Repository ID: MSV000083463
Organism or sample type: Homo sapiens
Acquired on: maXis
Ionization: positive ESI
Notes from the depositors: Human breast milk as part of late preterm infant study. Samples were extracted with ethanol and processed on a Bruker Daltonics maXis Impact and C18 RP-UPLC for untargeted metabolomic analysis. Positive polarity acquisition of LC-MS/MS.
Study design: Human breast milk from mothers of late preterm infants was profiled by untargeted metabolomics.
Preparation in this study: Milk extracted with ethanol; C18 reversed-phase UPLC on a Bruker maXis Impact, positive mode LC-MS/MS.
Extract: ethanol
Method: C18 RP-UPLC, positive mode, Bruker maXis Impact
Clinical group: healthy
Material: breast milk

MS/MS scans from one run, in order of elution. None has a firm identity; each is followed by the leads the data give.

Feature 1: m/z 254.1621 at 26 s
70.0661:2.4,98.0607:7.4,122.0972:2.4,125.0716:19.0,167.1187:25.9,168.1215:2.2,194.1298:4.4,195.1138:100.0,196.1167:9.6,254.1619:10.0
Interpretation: [M+H]+ of C11H19N5O2; a weak lead is Verpacamide A, NC(N)=NCCCC1NC(=O)C2CCCN2C1=O or something close to it. Likely class: Carboxylic acids and derivatives.
Possible structures for C11H19N5O2 [M+H]+ (probability): Verpacamide A, NC(N)=NCCCC1NC(=O)C2CCCN2C1=O, p=0.68; none of these, p=0.32
Assigned peaks: 254.1619 C11H20N5O2+ precursor; 195.1138 C10H15N2O2+ loss of CH5N3; 194.1298 C10H16N3O+ loss of CH4N2O; 167.1187 C9H15N2O+ loss of C2H5N3O; 125.0716 C6H9N2O+ loss of C5H11N3O; 98.0607 C5H8NO+ loss of C6H12N4O

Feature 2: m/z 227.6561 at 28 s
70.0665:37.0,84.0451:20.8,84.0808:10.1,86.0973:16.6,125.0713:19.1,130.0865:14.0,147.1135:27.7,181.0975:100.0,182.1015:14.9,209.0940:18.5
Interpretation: No confident formula. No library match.

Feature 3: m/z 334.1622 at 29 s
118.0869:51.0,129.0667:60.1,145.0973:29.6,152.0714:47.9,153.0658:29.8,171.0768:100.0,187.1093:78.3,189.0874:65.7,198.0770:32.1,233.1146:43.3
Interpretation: [M+H]+ of C13H23N3O7; a weak lead is Thr-Asp-Val, CC(C)C(NC(=O)C(CC(=O)O)NC(=O)C(N)C(C)O)C(=O)O or something close to it.
Possible structures for C13H23N3O7 [M+H]+ (probability): Thr-Asp-Val, CC(C)C(NC(=O)C(CC(=O)O)NC(=O)C(N)C(C)O)C(=O)O, p=0.66; none of these, p=0.34
Assigned peaks: 233.1146 C9H17N2O5+ loss of C4H7NO2; 198.0770 C9H12NO4+ loss of C4H12N2O3; 189.0874 C7H13N2O4+ loss of C6H11NO3; 187.1093 C8H15N2O3+ loss of C5H9NO4; 171.0768 C7H11N2O3+ loss of C6H13NO4; 153.0658 C7H9N2O2+ loss of C6H15NO5; 152.0714 C8H10NO2+ loss of C5H14N2O5; 145.0973 C6H13N2O2+ loss of C7H11NO5; 129.0667 C5H9N2O2+; 118.0869 C5H12NO2+

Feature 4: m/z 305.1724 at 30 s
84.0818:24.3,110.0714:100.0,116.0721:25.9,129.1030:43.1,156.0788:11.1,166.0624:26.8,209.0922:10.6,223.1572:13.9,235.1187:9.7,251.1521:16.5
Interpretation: Low-mass fragments fit 110.0714 C5H8N3+, 84.0818 C5H10N+. Often a marker: 110.0714 (histidine immonium), 84.0818 (lysine or pipecolate immonium); isomers are possible. No confident formula. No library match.

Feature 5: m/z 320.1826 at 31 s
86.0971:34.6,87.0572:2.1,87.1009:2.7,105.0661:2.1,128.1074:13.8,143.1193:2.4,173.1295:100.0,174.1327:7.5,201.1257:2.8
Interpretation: C13H26N3O6+; most likely C13H25N3O6 as [M+H]+. No structure assigned. Likely class: Polypeptides.
Possible structures for C13H25N3O6 [M+H]+ (probability): Ser-Ile-Thr, CCC(C)C(NC(=O)C(N)CO)C(=O)NC(C(=O)O)C(C)O, p=0.30; Ser-Leu-Thr, CC(C)CC(NC(=O)C(N)CO)C(=O)NC(C(=O)O)C(C)O, p=0.07; none of these, p=0.63
Assigned peaks: 173.1295 C8H17N2O2+ loss of C5H9NO4; 128.1074 C7H14NO+ loss of C6H12N2O5; 86.0971 C5H12N+

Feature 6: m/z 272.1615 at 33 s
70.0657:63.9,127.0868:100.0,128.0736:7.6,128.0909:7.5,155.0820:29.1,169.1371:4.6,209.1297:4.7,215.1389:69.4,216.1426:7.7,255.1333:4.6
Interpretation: [M+H]+ of C12H21N3O4; a weak lead is Gly-Pro-Val, CC(C)C(NC(=O)C1CCCN1C(=O)CN)C(=O)O or something close to it. Likely class: Polypeptides.
Possible structures for C12H21N3O4 [M+H]+ (probability): Gly-Pro-Val, CC(C)C(NC(=O)C1CCCN1C(=O)CN)C(=O)O, p=0.66; none of these, p=0.34
Assigned peaks: 215.1389 C10H19N2O3+ loss of C2H3NO; 209.1297 C11H17N2O2+ loss of CH5NO2; 155.0820 C7H11N2O2+ loss of C5H11NO2; 127.0868 C6H11N2O+ loss of C6H11NO3; 70.0657 C4H8N+

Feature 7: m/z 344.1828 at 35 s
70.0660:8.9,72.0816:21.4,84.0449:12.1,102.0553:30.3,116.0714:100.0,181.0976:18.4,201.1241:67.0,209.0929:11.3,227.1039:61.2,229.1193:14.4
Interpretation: [M+H]+ of C15H25N3O6; a weak lead is Glu-Val-Pro, CC(C)C(NC(=O)C(N)CCC(=O)O)C(=O)N1CCCC1C(=O)O or something close to it. Likely class: Carboxylic acids and derivatives.
Possible structures for C15H25N3O6 [M+H]+ (probability): Glu-Val-Pro, CC(C)C(NC(=O)C(N)CCC(=O)O)C(=O)N1CCCC1C(=O)O, p=0.57; none of these, p=0.43
Assigned peaks: 229.1193 C10H17N2O4+ loss of C5H9NO2; 227.1039 C10H15N2O4+ loss of C5H11NO2; 209.0929 C10H13N2O3+ loss of C5H13NO3; 201.1241 C9H17N2O3+ loss of C6H9NO3; 181.0976 C9H13N2O2+ loss of C6H13NO4; 116.0714 C5H10NO2+; 102.0553 C4H8NO2+; 84.0449 C4H6NO+; 72.0816 C4H10N+; 70.0660 C4H8N+

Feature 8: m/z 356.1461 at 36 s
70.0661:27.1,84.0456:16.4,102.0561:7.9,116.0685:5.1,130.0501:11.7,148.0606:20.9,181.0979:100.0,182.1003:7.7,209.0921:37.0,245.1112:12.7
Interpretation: C15H22N3O7+; most likely C15H21N3O7 as [M+H]+. No structure assigned. Likely class: Polypeptides.
Possible structures (probability): O=C(O)CCC(NC(=O)C1CCCN1C(=O)C1CCC(=O)N1)C(=O)O as [M+H]+ (in silico), p=0.18; Glu-Pro-Glu, NC(CCC(=O)O)C(=O)N1CCCC1C(=O)NC(CCC(=O)O)C(=O)O as [M+H-H2O]+, p=0.04; none of these, p=0.78
Assigned peaks: 209.0921 C10H13N2O3+ loss of C5H9NO4; 181.0979 C9H13N2O2+ loss of C6H9NO5; 148.0606 C5H10NO4+; 130.0501 C5H8NO3+; 102.0561 C4H8NO2+; 84.0456 C4H6NO+; 70.0661 C4H8N+

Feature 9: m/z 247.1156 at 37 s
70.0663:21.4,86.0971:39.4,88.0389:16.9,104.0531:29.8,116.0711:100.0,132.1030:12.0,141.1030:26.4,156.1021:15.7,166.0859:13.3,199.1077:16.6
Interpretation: Low-mass fragments fit 116.0711 C5H10NO2+, 88.0389 C3H6NO2+, 86.0971 C5H12N+. Often a marker: 86.0971 (leucine or isoleucine immonium); isomers are possible. No confident formula. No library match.

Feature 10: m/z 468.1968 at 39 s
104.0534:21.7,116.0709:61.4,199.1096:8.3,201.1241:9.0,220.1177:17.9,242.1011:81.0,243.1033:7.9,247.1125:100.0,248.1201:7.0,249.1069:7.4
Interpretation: Formula candidates: C25H30N3O4S+ (score 0.50, explains 92%). If right, neutral C25H29N3O4S, [M+H]+. If C25H30N3O4S+: fragment formulas: 249.1069 C13H17N2OS+, 248.1201 C16H14N3+, 242.1011 C15H16NS+, 220.1177 C13H18NS+, 201.1241 C9H17N2O3+, 199.1096 C9H15N2O3+, 116.0709 C5H10NO2+, 104.0534 C4H10NS+. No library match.

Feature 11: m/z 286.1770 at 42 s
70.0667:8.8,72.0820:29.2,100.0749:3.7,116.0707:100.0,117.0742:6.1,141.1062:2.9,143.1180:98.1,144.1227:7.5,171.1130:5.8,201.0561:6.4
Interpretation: [M+H]+ of C13H23N3O4; a weak lead is Ala-Val-Pro, CC(N)C(=O)NC(C(=O)N1CCCC1C(=O)O)C(C)C or something close to it. Likely class: Carboxylic acids and derivatives.
Possible structures for C13H23N3O4 [M+H]+ (probability): Ala-Val-Pro, CC(N)C(=O)NC(C(=O)N1CCCC1C(=O)O)C(C)C, p=0.43; Val-Ala-Pro, CC(NC(=O)C(N)C(C)C)C(=O)N1CCCC1C(=O)O, p=0.04; CC(C)CC(N)C(=O)NCC(=O)N1CCCC1C(=O)O, p=0.04; none of these, p=0.49
Assigned peaks: 171.1130 C8H15N2O2+ loss of C5H9NO2; 143.1180 C7H15N2O+ loss of C6H9NO3; 116.0707 C5H10NO2+ loss of C8H14N2O2; 72.0820 C4H10N+

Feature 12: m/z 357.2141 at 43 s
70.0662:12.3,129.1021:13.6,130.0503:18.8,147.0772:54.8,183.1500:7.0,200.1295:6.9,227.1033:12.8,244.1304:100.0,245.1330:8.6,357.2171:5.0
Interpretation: [M+H]+ of C16H28N4O5; a weak lead is Ile-Pro-Gln, CCC(C)C(N)C(=O)N1CCCC1C(=O)NC(CCC(N)=O)C(=O)O or something close to it.
Possible structures for C16H28N4O5 [M+H]+ (probability): Ile-Pro-Gln, CCC(C)C(N)C(=O)N1CCCC1C(=O)NC(CCC(N)=O)C(=O)O, p=0.38; Leu-Pro-Gln, CC(C)CC(N)C(=O)N1CCCC1C(=O)NC(CCC(N)=O)C(=O)O, p=0.20; none of these, p=0.42
Assigned peaks: 357.2171 C16H29N4O5+ precursor; 244.1304 C10H18N3O4+ loss of C6H11NO; 227.1033 C10H15N2O4+ loss of C6H14N2O; 200.1295 C10H18NO3+ loss of C6H11N3O2; 183.1500 C10H19N2O+ loss of C6H10N2O4; 147.0772 C5H11N2O3+; 130.0503 C5H8NO3+; 129.1021 C6H13N2O+; 70.0662 C4H8N+

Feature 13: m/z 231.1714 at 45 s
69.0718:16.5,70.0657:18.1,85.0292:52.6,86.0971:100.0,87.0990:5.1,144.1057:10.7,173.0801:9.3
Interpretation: C11H23N2O3+; most likely C11H22N2O3 as [M+H]+. No structure assigned. Likely class: Carboxylic acids and derivatives.
Possible structures for C11H22N2O3 [M+H]+ (probability): H-Ile-Val-OH, CCC(C)C(N)C(=O)NC(C(=O)O)C(C)C, p=0.11; Leucylvaline, CC(C)CC(N)C(=O)NC(C(=O)O)C(C)C, p=0.05; none of these, p=0.84
Assigned peaks: 86.0971 C5H12N+ loss of C6H11NO3; 85.0292 C4H5O2+ loss of C7H18N2O; 70.0657 C4H8N+ loss of C7H15NO3

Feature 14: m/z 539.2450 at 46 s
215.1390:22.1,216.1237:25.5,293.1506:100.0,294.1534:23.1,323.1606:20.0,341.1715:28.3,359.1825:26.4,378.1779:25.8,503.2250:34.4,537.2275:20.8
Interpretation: C22H39N2O13+; most likely C22H38N2O13 as [M+H]+. No structure assigned.
Assigned peaks: 503.2250 C22H35N2O11+ loss of 2 H2O; 378.1779 C16H28NO9+ loss of C6H11NO4; 359.1825 C16H27N2O7+ loss of C6H12O6; 341.1715 C16H25N2O6+ loss of C6H14O7; 293.1506 C15H21N2O4+; 216.1237 C10H18NO4+; 215.1390 C10H19N2O3+

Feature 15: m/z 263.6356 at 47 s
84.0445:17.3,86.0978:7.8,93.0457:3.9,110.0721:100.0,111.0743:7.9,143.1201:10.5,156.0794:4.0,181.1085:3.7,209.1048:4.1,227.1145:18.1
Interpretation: No confident formula. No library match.

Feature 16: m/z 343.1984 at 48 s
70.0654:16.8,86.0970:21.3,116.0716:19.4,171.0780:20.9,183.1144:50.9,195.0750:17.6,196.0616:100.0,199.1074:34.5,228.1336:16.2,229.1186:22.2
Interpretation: [M+H]+ of C15H26N4O5; a weak lead is Leu-Asn-Pro, CC(C)CC(N)C(=O)NC(CC(N)=O)C(=O)N1CCCC1C(=O)O or something close to it.
Possible structures for C15H26N4O5 [M+H]+ (probability): Leu-Asn-Pro, CC(C)CC(N)C(=O)NC(CC(N)=O)C(=O)N1CCCC1C(=O)O, p=0.15; Ile-Asn-Pro, CCC(C)C(N)C(=O)NC(CC(N)=O)C(=O)N1CCCC1C(=O)O, p=0.07; none of these, p=0.78
Assigned peaks: 229.1186 C10H17N2O4+ loss of C5H10N2O; 199.1074 C9H15N2O3+ loss of C6H12N2O2; 196.0616 C9H10NO4+ loss of C6H17N3O; 183.1144 C9H15N2O2+ loss of C6H12N2O3; 171.0780 C7H11N2O3+ loss of C8H16N2O2; 116.0716 C5H10NO2+; 86.0970 C5H12N+; 70.0654 C4H8N+

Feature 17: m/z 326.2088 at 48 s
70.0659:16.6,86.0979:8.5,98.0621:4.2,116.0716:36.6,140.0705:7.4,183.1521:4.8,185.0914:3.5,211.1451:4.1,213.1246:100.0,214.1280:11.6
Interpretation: [M+H]+ of C16H27N3O4; a weak lead is Ile-Pro-Pro, CCC(C)C(N)C(=O)N1CCCC1C(=O)N1CCCC1C(=O)O or something close to it. Likely class: Polypeptides.
Possible structures for C16H27N3O4 [M+H]+ (probability): Ile-Pro-Pro, CCC(C)C(N)C(=O)N1CCCC1C(=O)N1CCCC1C(=O)O, p=0.34; Leu-Pro-Pro, CC(C)CC(N)C(=O)N1CCCC1C(=O)N1CCCC1C(=O)O, p=0.30; none of these, p=0.36
Assigned peaks: 213.1246 C10H17N2O3+ loss of C6H11NO; 211.1451 C11H19N2O2+ loss of C5H9NO2; 140.0705 C7H10NO2+ loss of C9H18N2O2; 116.0716 C5H10NO2+; 70.0659 C4H8N+

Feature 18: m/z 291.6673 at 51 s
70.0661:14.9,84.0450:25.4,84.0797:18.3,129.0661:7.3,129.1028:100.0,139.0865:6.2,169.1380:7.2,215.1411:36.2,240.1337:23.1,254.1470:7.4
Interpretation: Low-mass fragments fit 84.0450 C4H6NO+, 70.0661 C4H8N+. Often a marker: 84.0450 (glutamate or glutamine fragment); isomers are possible. No confident formula. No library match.

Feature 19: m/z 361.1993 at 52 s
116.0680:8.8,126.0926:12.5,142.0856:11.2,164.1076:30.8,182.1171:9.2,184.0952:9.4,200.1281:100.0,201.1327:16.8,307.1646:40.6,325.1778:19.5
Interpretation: Mass differences fit 2 H2O to 325.1778. Low-mass fragments fit 126.0926 C7H12NO+. No confident formula. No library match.

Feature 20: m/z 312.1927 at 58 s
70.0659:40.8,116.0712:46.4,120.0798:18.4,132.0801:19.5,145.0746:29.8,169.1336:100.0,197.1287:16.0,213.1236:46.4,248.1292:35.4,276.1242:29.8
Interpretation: Likely Val-pro-pro, CC(C)C(N)C(=O)N1CCCC1C(=O)N1CCCC1C(=O)O or a close isomer (C15H25N3O4, [M+H]+).
Possible structures for C15H25N3O4 [M+H]+ (probability): Val-pro-pro, CC(C)C(N)C(=O)N1CCCC1C(=O)N1CCCC1C(=O)O, p=0.46; Pro-Val-Pro, CC(C)C(NC(=O)C1CCCN1)C(=O)N1CCCC1C(=O)O, p=0.17; none of these, p=0.37
Assigned peaks: 248.1292 C14H18NO3+ loss of CH8N2O; 213.1236 C10H17N2O3+ loss of C5H9NO; 197.1287 C10H17N2O2+ loss of C5H9NO2; 169.1336 C9H17N2O+ loss of C6H9NO3; 116.0712 C5H10NO2+ loss of C10H16N2O2; 70.0659 C4H8N+

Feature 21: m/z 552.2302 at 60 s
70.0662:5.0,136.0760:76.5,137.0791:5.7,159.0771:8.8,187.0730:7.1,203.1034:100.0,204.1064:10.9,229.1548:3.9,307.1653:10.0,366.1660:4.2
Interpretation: [M+H]+ of C24H33N5O10; a weak lead is CC(NC(=O)C(N)CC(=O)O)C(=O)NC(Cc1ccc(O)cc1)C(=O)N1CCCC1C(=O)NC(CO)C(=O)O or something close to it. Likely class: Polypeptides.
Possible structures for C24H33N5O10 [M+H]+ (probability): CC(NC(=O)C(N)CC(=O)O)C(=O)NC(Cc1ccc(O)cc1)C(=O)N1CCCC1C(=O)NC(CO)C(=O)O, p=0.15; none of these, p=0.85
Assigned peaks: 366.1660 C17H24N3O6+ loss of C7H10N2O4; 203.1034 C8H15N2O4+; 187.0730 C7H11N2O4+; 159.0771 C6H11N2O3+; 136.0760 C8H10NO+; 70.0662 C4H8N+

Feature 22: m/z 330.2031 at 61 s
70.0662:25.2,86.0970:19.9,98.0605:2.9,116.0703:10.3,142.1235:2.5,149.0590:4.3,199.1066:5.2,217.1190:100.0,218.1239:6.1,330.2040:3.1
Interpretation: [M+H]+ of C15H27N3O5; a weak lead is Ile-Pro-Thr, CCC(C)C(N)C(=O)N1CCCC1C(=O)NC(C(=O)O)C(C)O or something close to it.
Possible structures for C15H27N3O5 [M+H]+ (probability): Ile-Pro-Thr, CCC(C)C(N)C(=O)N1CCCC1C(=O)NC(C(=O)O)C(C)O, p=0.17; Leu-Pro-Thr, CC(C)CC(N)C(=O)N1CCCC1C(=O)NC(C(=O)O)C(C)O, p=0.04; none of these, p=0.79
Assigned peaks: 330.2040 C15H28N3O5+ precursor; 217.1190 C9H17N2O4+ loss of C6H11NO; 116.0703 C5H10NO2+; 86.0970 C5H12N+; 70.0662 C4H8N+

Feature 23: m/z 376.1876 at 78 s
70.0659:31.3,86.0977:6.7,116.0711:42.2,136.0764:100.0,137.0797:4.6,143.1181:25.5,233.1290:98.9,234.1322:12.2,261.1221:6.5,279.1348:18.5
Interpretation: [M+H]+ of C19H25N3O5; a weak lead is Pro-Tyr-Pro, O=C(NC(Cc1ccc(O)cc1)C(=O)N1CCCC1C(=O)O)C1CCCN1 or something close to it.
Possible structures for C19H25N3O5 [M+H]+ (probability): Pro-Tyr-Pro, O=C(NC(Cc1ccc(O)cc1)C(=O)N1CCCC1C(=O)O)C1CCCN1, p=0.62; Tyr-Pro-Pro, NC(Cc1ccc(O)cc1)C(=O)N1CCCC1C(=O)N1CCCC1C(=O)O, p=0.08; none of these, p=0.30
Assigned peaks: 279.1348 C14H19N2O4+ loss of C5H7NO; 233.1290 C13H17N2O2+ loss of C6H9NO3; 143.1181 C7H15N2O+; 136.0764 C8H10NO+; 116.0711 C5H10NO2+; 86.0977 C5H12N+; 70.0659 C4H8N+

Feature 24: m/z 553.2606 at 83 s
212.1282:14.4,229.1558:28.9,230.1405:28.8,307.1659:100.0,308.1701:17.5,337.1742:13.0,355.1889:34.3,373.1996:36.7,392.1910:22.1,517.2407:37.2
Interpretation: Ion formula probably C23H41N2O13+.
Assigned peaks: 517.2407 C23H37N2O11+ loss of 2 H2O; 392.1910 C17H30NO9+ loss of C6H11NO4; 373.1996 C17H29N2O7+ loss of C6H12O6; 355.1889 C17H27N2O6+ loss of C6H14O7; 230.1405 C11H20NO4+; 229.1558 C11H21N2O3+; 212.1282 C11H18NO3+

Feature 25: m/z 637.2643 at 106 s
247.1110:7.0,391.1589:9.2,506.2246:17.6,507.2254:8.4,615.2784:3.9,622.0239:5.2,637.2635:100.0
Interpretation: C26H42N6NaO9S+; most likely C26H42N6O9S as [M+Na]+. No structure assigned. Likely class: Polypeptides. This ion alone may not settle the call.

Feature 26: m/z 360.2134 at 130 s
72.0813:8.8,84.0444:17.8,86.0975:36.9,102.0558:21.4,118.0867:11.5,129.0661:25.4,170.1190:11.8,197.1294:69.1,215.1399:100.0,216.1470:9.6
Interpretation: [M+H]+ of C16H29N3O6; a weak lead is Glu-Ile-Val, CCC(C)C(NC(=O)C(N)CCC(=O)O)C(=O)NC(C(=O)O)C(C)C or something close to it. Likely class: Polypeptides.
Possible structures for C16H29N3O6 [M+H]+ (probability): Glu-Ile-Val, CCC(C)C(NC(=O)C(N)CCC(=O)O)C(=O)NC(C(=O)O)C(C)C, p=0.34; Glu-Leu-Val, CC(C)CC(NC(=O)C(N)CCC(=O)O)C(=O)NC(C(=O)O)C(C)C, p=0.09; none of these, p=0.57
Assigned peaks: 215.1399 C10H19N2O3+ loss of C6H11NO3; 197.1294 C10H17N2O2+ loss of C6H13NO4; 170.1190 C9H16NO2+ loss of C7H14N2O4; 129.0661 C5H9N2O2+; 118.0867 C5H12NO2+; 102.0558 C4H8NO2+; 86.0975 C5H12N+; 84.0444 C4H6NO+; 72.0813 C4H10N+

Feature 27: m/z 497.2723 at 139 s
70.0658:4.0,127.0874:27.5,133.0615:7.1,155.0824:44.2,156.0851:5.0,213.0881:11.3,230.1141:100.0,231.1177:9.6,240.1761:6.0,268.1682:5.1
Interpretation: [M+H]+ of C22H36N6O7; a weak lead is CCC(C)C(NC(=O)C1CCCN1C(=O)CN)C(=O)N1CCCC1C(=O)NC(CC(N)=O)C(=O)O or something close to it. Likely class: Polypeptides.
Possible structures for C22H36N6O7 [M+H]+ (probability): CCC(C)C(NC(=O)C1CCCN1C(=O)CN)C(=O)N1CCCC1C(=O)NC(CC(N)=O)C(=O)O, p=0.30; CC(C)CC(NC(=O)C1CCCN1C(=O)CN)C(=O)N1CCCC1C(=O)NC(CC(N)=O)C(=O)O (in silico), p=0.10; none of these, p=0.60
Assigned peaks: 240.1761 C17H22N+; 230.1141 C9H16N3O4+; 155.0824 C7H11N2O2+; 133.0615 C4H9N2O3+; 127.0874 C6H11N2O+

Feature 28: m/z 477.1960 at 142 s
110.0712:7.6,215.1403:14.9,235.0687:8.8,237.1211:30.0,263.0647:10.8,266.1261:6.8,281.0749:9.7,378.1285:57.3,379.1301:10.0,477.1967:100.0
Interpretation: C20H30N4NaO8+; most likely C20H30N4O8 as [M+Na]+. No structure assigned. Likely class: Polypeptides. This scan alone may not settle the call.
Possible structures for C20H30N4O8 [M+Na]+ (probability): CC(C)C(NC(=O)C1CCCN1C(=O)C(CCC(=O)O)NC(=O)C1CCC(=O)N1)C(=O)O (in silico), p=0.18; none of these, p=0.82
Assigned peaks: 477.1967 C20H30N4NaO8+ precursor; 378.1285 C15H21N3NaO7+ loss of C5H9NO; 110.0712 C5H8N3+

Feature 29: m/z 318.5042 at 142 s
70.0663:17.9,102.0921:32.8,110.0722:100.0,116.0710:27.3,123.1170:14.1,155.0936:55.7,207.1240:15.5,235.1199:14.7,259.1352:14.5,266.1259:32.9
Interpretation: Low-mass fragments fit 116.0710 C5H10NO2+, 102.0921 C5H12NO+, 70.0663 C4H8N+. Often a marker: 70.0663 (proline immonium); isomers are possible. No confident formula. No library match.

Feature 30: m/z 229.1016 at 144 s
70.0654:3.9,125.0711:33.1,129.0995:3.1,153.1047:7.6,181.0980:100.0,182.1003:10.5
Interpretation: [M+H]+ of C10H16N2O2S; a weak lead is cyclo(methionylpropyl), CSCCC1NC(=O)C2CCCN2C1=O or something close to it.
Possible structures for C10H16N2O2S [M+H]+ (probability): cyclo(methionylpropyl), CSCCC1NC(=O)C2CCCN2C1=O, p=0.60; none of these, p=0.40
Assigned peaks: 181.0980 C9H13N2O2+ loss of CH4S; 125.0711 C6H9N2O+ loss of C4H8OS

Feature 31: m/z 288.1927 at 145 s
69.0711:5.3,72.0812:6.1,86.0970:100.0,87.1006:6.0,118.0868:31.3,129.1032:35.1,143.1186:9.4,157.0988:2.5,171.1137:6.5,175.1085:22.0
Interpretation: [M+H]+ of C13H25N3O4; a weak lead is Ile-Gly-Val, CCC(C)C(N)C(=O)NCC(=O)NC(C(=O)O)C(C)C or something close to it. Likely class: Polypeptides.
Possible structures for C13H25N3O4 [M+H]+ (probability): Ile-Gly-Val, CCC(C)C(N)C(=O)NCC(=O)NC(C(=O)O)C(C)C, p=0.57; Leu-Gly-Val, CC(C)CC(N)C(=O)NCC(=O)NC(C(=O)O)C(C)C, p=0.06; none of these, p=0.37
Assigned peaks: 175.1085 C7H15N2O3+ loss of C6H11NO; 171.1137 C8H15N2O2+ loss of C5H11NO2; 143.1186 C7H15N2O+ loss of C6H11NO3; 129.1032 C6H13N2O+ loss of C7H13NO3; 118.0868 C5H12NO2+ loss of C8H14N2O2; 86.0970 C5H12N+; 72.0812 C4H10N+; 69.0711 C5H9+

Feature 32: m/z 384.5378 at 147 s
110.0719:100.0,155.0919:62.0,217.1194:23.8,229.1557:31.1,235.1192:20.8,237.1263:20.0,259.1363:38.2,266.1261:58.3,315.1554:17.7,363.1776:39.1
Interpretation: No confident formula. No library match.

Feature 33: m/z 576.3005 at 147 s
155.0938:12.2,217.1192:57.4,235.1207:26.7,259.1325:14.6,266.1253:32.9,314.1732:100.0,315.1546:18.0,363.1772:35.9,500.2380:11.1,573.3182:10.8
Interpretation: No confident formula. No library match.

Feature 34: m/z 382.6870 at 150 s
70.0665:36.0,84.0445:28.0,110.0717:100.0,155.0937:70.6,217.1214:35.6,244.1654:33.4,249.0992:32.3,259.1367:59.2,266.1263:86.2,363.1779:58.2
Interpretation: Low-mass fragments fit 84.0445 C4H6NO+. Often a marker: 84.0445 (glutamate or glutamine fragment); isomers are possible. No confident formula. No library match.
